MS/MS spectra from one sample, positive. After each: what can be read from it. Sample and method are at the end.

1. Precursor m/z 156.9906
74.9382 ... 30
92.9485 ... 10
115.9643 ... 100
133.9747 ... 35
Likely inorganic or metal-containing ion. (p = 0.80). RT 410 s.

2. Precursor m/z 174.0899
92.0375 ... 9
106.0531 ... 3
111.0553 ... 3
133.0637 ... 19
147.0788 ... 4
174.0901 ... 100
Neutral losses: HCN to 147.0788. RT 596 s.

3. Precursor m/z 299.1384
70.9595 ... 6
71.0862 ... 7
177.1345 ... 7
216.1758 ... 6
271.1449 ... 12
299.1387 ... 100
Ion formula probably C17H19N2O3+. (p = 0.72). RT 430 s.
Assigned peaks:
- 71.0862 C5H11+
- 271.1449 C16H19N2O2+
- 299.1387 C17H19N2O3+ (precursor)

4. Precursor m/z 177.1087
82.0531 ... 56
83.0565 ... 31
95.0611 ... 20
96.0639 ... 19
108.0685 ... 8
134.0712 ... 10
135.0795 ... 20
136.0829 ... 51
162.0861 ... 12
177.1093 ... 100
No annotation. RT 623 s.

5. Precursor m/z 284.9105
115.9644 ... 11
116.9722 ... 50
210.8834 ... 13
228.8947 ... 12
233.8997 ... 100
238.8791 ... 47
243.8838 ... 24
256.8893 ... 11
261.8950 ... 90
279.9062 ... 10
Likely inorganic or metal-containing ion. (p = 0.80). RT 420 s.

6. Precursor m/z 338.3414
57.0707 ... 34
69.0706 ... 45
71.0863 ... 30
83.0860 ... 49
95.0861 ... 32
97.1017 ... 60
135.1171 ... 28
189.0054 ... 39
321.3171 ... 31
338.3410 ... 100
Tentatively the lipid FA 22:1 amide (C22H43NO, [M+H]+). (p = 0.56). RT 409 s.
Assigned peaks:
- 57.0707 C4H9+
- 69.0706 C5H9+
- 71.0863 C5H11+
- 83.0860 C6H11+
- 95.0861 C7H11+
- 97.1017 C7H13+
- 135.1171 C10H15+
- 321.3171 C22H41O+
- 338.3410 C22H44NO+ (precursor)

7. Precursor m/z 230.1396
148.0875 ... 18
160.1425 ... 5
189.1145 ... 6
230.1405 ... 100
Ion formula probably C12H16N5+. (p = 0.90). RT 564 s.
Assigned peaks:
- 148.0875 C8H10N3+
- 189.1145 C10H13N4+
- 230.1405 C12H16N5+ (precursor)

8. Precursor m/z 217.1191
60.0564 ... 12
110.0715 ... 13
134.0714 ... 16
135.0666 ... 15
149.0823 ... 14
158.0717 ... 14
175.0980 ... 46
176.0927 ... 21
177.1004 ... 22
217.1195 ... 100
Ion formula probably C10H13N6+. (p = 0.81). RT 602 s.
Assigned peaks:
- 110.0715 C5H8N3+
- 134.0714 C7H8N3+
- 135.0666 C6H7N4+
- 149.0823 C7H9N4+
- 158.0717 C9H8N3+
- 175.0980 C9H11N4+
- 176.0927 C8H10N5+
- 177.1004 C8H11N5+•
- 217.1195 C10H13N6+ (precursor)

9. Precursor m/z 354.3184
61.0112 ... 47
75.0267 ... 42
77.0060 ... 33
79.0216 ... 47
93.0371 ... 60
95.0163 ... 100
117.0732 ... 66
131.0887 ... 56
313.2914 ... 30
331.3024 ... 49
No annotation. RT 412 s.

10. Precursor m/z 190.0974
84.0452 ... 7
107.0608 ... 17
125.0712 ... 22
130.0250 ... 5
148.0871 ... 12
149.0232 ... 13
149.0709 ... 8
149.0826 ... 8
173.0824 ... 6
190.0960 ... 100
Neutral losses: C2H2O to 148.0871. Small ions: 149.0826 C7H9N4+, 148.0871 C8H10N3+, 107.0608 C6H7N2+, 84.0452 C4H6NO+. Often a marker: 84.0452 (glutamate or glutamine fragment); isomers are possible. RT 410 s.

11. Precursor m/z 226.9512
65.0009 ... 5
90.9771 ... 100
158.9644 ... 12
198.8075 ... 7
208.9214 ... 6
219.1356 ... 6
Likely inorganic or metal-containing ion. (p = 0.65). RT 506 s.

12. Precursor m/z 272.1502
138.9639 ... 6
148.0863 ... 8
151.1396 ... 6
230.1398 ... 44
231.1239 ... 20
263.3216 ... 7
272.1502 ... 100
Neutral losses: C2H2O to 230.1398. RT 419 s.

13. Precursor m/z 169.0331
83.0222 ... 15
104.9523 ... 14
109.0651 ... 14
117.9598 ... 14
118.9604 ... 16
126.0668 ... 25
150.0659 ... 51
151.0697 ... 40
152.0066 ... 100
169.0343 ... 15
Likely Triuret, NC(=O)NC(=O)NC(N)=O (C3H6N4O3, [M+Na]+). RT 440 s.

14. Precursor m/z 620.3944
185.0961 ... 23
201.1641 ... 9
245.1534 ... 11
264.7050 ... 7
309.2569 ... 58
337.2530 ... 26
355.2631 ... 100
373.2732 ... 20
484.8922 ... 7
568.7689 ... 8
C38H54NO6+; most likely C38H50O6 as [M+NH4]+. No structure assigned. Class: Steroids and steroid derivatives. (p = 0.88). RT 390 s.
Structure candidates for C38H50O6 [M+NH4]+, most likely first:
- COc1ccc2cc(C(C)C(=O)OC3CCC4(C)C(CCC5C4CC(=O)C4(C)C(C(C)CCC(=O)O)CCC54)C3)ccc2c1 (in silico), p=0.21
- none of these, p=0.79
Assigned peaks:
- 185.0961 C13H13O+
- 201.1641 C15H21+
- 245.1534 C16H21O2+
- 309.2569 C23H33+
- 337.2530 C24H33O+
- 355.2631 C24H35O2+
- 373.2732 C24H37O3+

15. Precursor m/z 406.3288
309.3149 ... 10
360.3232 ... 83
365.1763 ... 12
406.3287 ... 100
Ion formula probably C23H45NNaO3+. (p = 0.72). RT 408 s.
Structure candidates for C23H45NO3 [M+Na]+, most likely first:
- 11-(dodecanoylamino)undecanoic acid, CCCCCCCCCCCC(=O)NCCCCCCCCCCC(=O)O, p=0.07
- Serinolamide A, CCCCCCCCCCCCCC=CCCC(=O)N(C)C(CO)COC, p=0.04
- none of these, p=0.89
Assigned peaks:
- 309.3149 C21H41O+
- 360.3232 C22H43NNaO+
- 406.3287 C23H45NNaO3+ (precursor)

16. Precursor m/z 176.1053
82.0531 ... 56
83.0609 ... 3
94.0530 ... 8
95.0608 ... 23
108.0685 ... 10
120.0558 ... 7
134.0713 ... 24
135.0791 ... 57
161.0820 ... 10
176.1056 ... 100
Small ions: 134.0713 C7H8N3+, 120.0558 C6H6N3+, 83.0609 C4H7N2+. RT 643 s.

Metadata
Organism: Homo sapiens
Mass spectrometer: Q Exactive
Treatment: anti-inflammatory diet
Material: feces
Clinical group: rheumatoid arthritis
Method: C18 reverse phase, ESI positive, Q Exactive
Time: visit T2
Extract: methanol-water (1:1)
Project: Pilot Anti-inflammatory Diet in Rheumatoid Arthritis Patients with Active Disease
